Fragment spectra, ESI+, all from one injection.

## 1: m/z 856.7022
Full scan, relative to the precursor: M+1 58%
135.117:57[C10H15+] 147.119:58[C11H15+] 161.134:73[C12H17+] 175.148:45[C13H19+] 397.383:999[C29H49+] 398.387:330
Interpretation: Ion C53H94NO7+, likely [M+NH4]+ of C53H90O7; structure open. Likely class: Steroids and steroid derivatives. RT = 6.0 min Collision energy 20.
Possible structures for C53H90O7 [M+NH4]+ (probability): 0.30 CCCCCC=CCC=CCCCCCCCC(=O)OCC1OC(OC2CCC3(C)C(=CCC4C3CCC3(C)C(C(C)CCC(CC)C(C)C)CCC43)C2)C(O)C(O)C1O | 0.06 CCCCCC=CCC=CCCCCCCCC(=O)OC1C(O)C(CO)OC(OC2CCC3(C)C(=CCC4C3CCC3(C)C(C(C)CCC(CC)C(C)C)CCC43)C2)C1O | 0.03 CCCCCCC=CCC=CCCCCCCCC(=O)OCC1OC(OC2CCC3(C)C(=CCC4C3CCC3(C)C(C(C)CCC(C)C(C)C)CCC43)C2)C(O)C(O)C1O | 0.61 other

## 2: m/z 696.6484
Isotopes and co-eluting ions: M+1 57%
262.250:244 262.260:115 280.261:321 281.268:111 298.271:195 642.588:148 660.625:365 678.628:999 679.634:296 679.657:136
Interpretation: The ion is C43H86NO5+. A better scan would help confirm this. RT = 6.0 min Collision energy 20.

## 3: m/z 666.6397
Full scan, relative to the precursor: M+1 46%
262.252:356[C18H32N+] 280.265:323[C18H34NO+] 298.277:319[C18H36NO2+] 316.287:120[C18H38NO3+] 368.382:138 630.609:81 631.632:64 648.629:999[C42H82NO3+ (H2O lost)] 649.627:617 650.635:141
Interpretation: A weak lead: Cer 42:1;O3, C42H83NO4, [M+H]+. RT = 6.0 min Collision energy 20.

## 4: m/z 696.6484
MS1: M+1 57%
119.079:392 125.070:369 262.253:416[C18H32N+] 280.271:322 660.642:145 678.635:999[C43H84NO4+ (H2O lost)] 679.115:152 679.646:508 680.646:176 696.646:494[precursor]
Interpretation: Ion formula probably C43H86NO5+. RT = 6.0 min Collision energy 20.

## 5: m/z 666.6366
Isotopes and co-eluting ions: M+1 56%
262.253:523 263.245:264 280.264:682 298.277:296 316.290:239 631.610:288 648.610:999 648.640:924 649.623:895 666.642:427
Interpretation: Ion formula probably C42H84NO4+. RT = 6.0 min Collision energy 20.

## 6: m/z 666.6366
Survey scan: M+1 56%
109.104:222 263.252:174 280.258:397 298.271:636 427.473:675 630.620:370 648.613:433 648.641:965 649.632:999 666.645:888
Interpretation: Ion formula probably C42H84NO4+. RT = 6.0 min Collision energy 20.

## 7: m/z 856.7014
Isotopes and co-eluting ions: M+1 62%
147.120:59 175.145:46 184.073:65 292.903:50 397.381:999[C29H49+] 398.375:179 398.395:83[C25H52NO2+] 676.654:70 694.673:45[C44H88NO4+ (C9H6O3 lost)] 856.691:52
Interpretation: [M+NH4]+ of C53H90O7; a weak lead is CCCCCC=CCC=CCCCCCCCC(=O)OCC1OC(OC2CCC3(C)C(=CCC4C3CCC3(C)C(C(C)CCC(CC)C(C)C)CCC43)C2)C(O)C(O)C1O or something close to it. Likely class: Steroids and steroid derivatives. RT = 6.0 min Collision energy 20.
Possible structures for C53H90O7 [M+NH4]+ (probability): 0.62 CCCCCC=CCC=CCCCCCCCC(=O)OCC1OC(OC2CCC3(C)C(=CCC4C3CCC3(C)C(C(C)CCC(CC)C(C)C)CCC43)C2)C(O)C(O)C1O | 0.05 CCCCCC=CCC=CCCCCCCCC(=O)OC1C(O)C(CO)OC(OC2CCC3(C)C(=CCC4C3CCC3(C)C(C(C)CCC(CC)C(C)C)CCC43)C2)C1O | 0.04 CCCCCCC=CCC=CCCCCCCCC(=O)OCC1OC(OC2CCC3(C)C(=CCC4C3CCC3(C)C(C(C)CCC(C)C(C)C)CCC43)C2)C(O)C(O)C1O | 0.29 other

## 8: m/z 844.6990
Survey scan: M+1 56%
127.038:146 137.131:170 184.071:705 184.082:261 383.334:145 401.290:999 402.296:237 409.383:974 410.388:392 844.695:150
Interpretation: Unassigned. RT = 6.0 min Collision energy 20.

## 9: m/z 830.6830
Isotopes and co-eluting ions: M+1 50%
161.133:112[C12H17+] 255.215:452 297.259:115[C22H33+] 311.273:161[C23H35+] 395.367:814[C29H47+] 396.366:228[C28H46N+] 401.291:181[C22H41O6+] 687.631:289[C45H83O4+ (C6H9NO3 lost)] 688.629:999[C44H82NO4+ (C7H10O3 lost)] 689.624:309
Interpretation: The ion is C51H92NO7+. Likely class: Steroids and steroid derivatives. A better scan would help confirm this. RT = 6.1 min Collision energy 20.

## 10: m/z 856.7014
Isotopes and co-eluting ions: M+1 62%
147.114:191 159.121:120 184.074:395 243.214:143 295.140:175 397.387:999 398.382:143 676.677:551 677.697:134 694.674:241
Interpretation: Unknown. RT = 6.1 min Collision energy 20.

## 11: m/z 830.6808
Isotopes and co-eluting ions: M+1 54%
255.203:86 255.214:163 297.257:92[C22H33+] 383.286:83 395.367:583[C29H47+] 396.372:114 401.290:148[C22H41O6+] 687.631:151[C45H83O4+ (C6H9NO3 lost)] 688.637:999[C48H82NO+ (C3H10O6 lost)] 689.641:293
Interpretation: The ion is C51H92NO7+. Likely class: Steroids and steroid derivatives. A better scan would help confirm this. RT = 6.1 min Collision energy 20.

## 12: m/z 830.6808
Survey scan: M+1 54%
109.016:131 239.238:107[C16H31O+] 255.213:178[C19H27+] 395.365:749[C29H47+] 396.371:275 401.286:170 687.634:240[C45H83O4+ (C6H9NO3 lost)] 688.632:999 689.609:285[C44H81O5+ (C7H11NO2 lost)] 689.651:142[C45H85O4+ (C6H7NO3 lost)]
Interpretation: The ion is C51H92NO7+. A better scan would help confirm this. RT = 6.1 min Collision energy 20.

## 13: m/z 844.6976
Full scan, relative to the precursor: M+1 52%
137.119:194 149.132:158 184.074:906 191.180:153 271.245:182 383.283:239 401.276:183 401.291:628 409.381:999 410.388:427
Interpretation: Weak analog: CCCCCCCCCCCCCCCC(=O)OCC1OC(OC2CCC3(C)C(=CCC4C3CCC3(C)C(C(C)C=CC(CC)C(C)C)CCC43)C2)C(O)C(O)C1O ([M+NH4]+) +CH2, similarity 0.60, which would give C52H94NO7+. RT = 6.1 min Collision energy 20.

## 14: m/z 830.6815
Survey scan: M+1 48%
239.233:109 255.190:130 255.213:345[C19H27+] 395.371:563[C29H47+] 396.383:184[C25H50NO2+] 397.380:436[C29H49+] 401.292:326[C22H41O6+] 687.617:261[C41H83O7+ (C10H9N lost)] 687.650:187 688.632:999[C48H82NO+ (C3H10O6 lost)]
Interpretation: The ion is C51H92NO7+. Likely class: Steroids and steroid derivatives. A better scan would help confirm this. RT = 6.1 min Collision energy 20.

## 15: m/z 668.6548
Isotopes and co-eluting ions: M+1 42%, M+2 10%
264.262:552 265.248:209 282.282:468[C18H36NO+] 283.283:171 300.290:160[C18H38NO2+] 368.395:198 632.630:166[C42H82NO2+ (2 H2O lost)] 650.643:999[C42H84NO3+ (H2O lost)] 651.648:494 668.650:384[precursor]
Interpretation: Likely the lipid Cer 42:0;O3 (C42H85NO4, [M+H]+). RT = 6.1 min Collision energy 20.

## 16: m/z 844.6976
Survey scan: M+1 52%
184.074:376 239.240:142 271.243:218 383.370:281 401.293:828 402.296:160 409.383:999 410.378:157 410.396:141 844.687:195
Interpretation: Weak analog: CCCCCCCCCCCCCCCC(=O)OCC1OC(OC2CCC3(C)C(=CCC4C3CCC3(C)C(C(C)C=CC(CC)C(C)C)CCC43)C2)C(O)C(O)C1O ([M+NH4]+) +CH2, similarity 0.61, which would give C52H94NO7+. RT = 6.1 min Collision energy 20.

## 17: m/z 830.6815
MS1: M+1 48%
147.121:100 239.227:77 255.207:94 307.263:90[C20H35O2+] 395.363:121[C29H47+] 397.381:999[C29H49+] 398.392:116 401.292:93[C22H41O6+] 688.638:284 689.635:76[C41H85O7+ (C10H7N lost)]
Interpretation: Ion formula probably C51H92NO7+. RT = 6.1 min Collision energy 20.

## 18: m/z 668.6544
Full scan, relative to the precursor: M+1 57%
264.269:855[C18H34N+] 282.268:330 282.286:343 300.290:999[C18H38NO2+] 301.290:327[C22H37+] 650.635:819 650.658:543 651.630:318[C42H83O4+ (NH3 lost)] 651.657:431 668.652:861[precursor]
Interpretation: Ion C42H86NO4+, likely [M+H]+ of C42H85NO4; structure open. Likely class: Sphingolipids. RT = 6.1 min Collision energy 20.

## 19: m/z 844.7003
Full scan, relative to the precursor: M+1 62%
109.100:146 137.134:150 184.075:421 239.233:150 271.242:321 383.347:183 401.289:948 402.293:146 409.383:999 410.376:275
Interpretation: By mass alone: 137.134 C10H17+. RT = 6.2 min Collision energy 20.

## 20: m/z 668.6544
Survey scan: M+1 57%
264.272:361 265.279:133 282.280:243[C18H36NO+] 283.063:86 300.284:370 632.619:95 650.646:999[C42H84NO3+ (H2O lost)] 651.646:259 652.670:142 668.662:289[precursor]
Interpretation: A weak lead: Cer 42:0;O3, C42H85NO4, [M+H]+. RT = 6.2 min Collision energy 20.

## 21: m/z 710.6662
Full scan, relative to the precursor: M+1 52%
245.224:96[C18H29+] 262.255:506[C18H32N+] 280.263:377[C18H34NO+] 298.279:118 674.654:215 692.654:999[C44H86NO4+ (H2O lost)] 693.652:378 693.686:113 694.670:152 710.657:403
Interpretation: Ion C44H88NO5+, likely [M+H]+ of C44H87NO5; structure open. Likely class: Sphingolipids. RT = 6.2 min Collision energy 20.

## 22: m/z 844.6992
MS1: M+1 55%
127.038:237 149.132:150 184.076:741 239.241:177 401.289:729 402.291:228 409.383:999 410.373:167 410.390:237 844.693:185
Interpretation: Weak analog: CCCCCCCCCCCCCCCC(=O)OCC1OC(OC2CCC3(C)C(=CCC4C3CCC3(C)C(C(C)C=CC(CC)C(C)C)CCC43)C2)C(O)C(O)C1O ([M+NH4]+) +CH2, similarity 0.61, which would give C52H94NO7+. RT = 6.2 min Collision energy 20.

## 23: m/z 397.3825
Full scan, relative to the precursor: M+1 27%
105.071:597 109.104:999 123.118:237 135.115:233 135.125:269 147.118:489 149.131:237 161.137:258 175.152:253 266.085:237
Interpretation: Ion formula probably C29H49+. May be an in-source fragment. Much of the strong signal is not assigned to this ion. RT = 6.2 min Collision energy 20.

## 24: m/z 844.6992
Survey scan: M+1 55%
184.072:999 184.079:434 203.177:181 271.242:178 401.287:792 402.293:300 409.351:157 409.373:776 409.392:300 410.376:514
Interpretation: Unknown. RT = 6.2 min Collision energy 20.

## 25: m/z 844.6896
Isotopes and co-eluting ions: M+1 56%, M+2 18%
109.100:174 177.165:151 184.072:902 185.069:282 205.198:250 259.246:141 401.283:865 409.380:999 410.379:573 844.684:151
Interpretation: No annotation. RT = 6.2 min Collision energy 20.

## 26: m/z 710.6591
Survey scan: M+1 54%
262.250:378[C18H32N+] 263.248:159 280.259:321 298.278:163 674.644:167[C44H84NO3+ (2 H2O lost)] 692.625:302 692.649:999[C44H86NO4+ (H2O lost)] 693.623:116 693.653:398 710.655:389
Interpretation: Ion C44H88NO5+, likely [M+H]+ of C44H87NO5; structure open. Likely class: Sphingolipids. RT = 6.2 min Collision energy 20.

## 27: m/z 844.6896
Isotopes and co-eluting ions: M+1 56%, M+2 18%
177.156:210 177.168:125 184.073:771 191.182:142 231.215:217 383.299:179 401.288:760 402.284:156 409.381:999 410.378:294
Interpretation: Unassigned. RT = 6.2 min Collision energy 20.

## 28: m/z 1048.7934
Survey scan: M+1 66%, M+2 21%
141.016:106 239.237:401[C16H31O+] 313.266:106 337.276:327[C21H37O3+] 415.263:999[C29H35O2+] 415.281:301[C26H39O4+] 416.275:236 439.269:185[C24H39O7+] 599.509:122[C39H67O4+] 1048.809:526[precursor]
Interpretation: Ion C61H110NO12+, likely [M+NH4]+ of C61H106O12; structure open. A better scan would help confirm this. RT = 6.2 min Collision energy 20.
Possible structures for C61H106O12 [M+NH4]+ (probability): 0.12 CCCCCC=CCC=CCCCCCCCC(=O)OCC(COC1OC(C(=O)O)C(O)C(O)C1OC(=O)CCCCCCCC=CCC=CCCCCC)OC(=O)CCCCCCCCCCCCCCC | 0.05 CCCCCC=CCC=CCCCCCCCC(=O)OCC(COC1OC(C(=O)O)C(O)C(O)C1OC(=O)CCCCCCCCCCCCCCC)OC(=O)CCCCCCCC=CCC=CCCCCC | 0.83 other

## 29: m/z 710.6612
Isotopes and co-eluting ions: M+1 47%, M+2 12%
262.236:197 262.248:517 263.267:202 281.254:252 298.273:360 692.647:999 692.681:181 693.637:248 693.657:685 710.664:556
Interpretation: Ion formula probably C44H88NO5+. A better scan would help confirm this. RT = 6.2 min Collision energy 20.

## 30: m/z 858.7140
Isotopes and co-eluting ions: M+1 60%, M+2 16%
109.100:68[C8H13+] 149.131:101[C11H17+] 203.181:82[C15H23+] 217.197:69[C16H25+] 219.166:65 391.283:64[C24H39O4+] 397.381:999[C29H49+] 398.383:401 401.290:115[C22H41O6+] 423.406:102
Interpretation: Ion formula probably C53H96NO7+. Likely class: Steroids and steroid derivatives. RT = 6.2 min Collision energy 20.

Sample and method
Listed for the study as a whole: Oryza sativa, blank sample, Lactuca sativa var. capitata, Allium cepa
Acquired on: Waters Xevo G2 Q-Tof
Sample metadata: organism: Cichorium endivia; growth med: soil (promix and vermiculite); tissue: leaf, stem
Study: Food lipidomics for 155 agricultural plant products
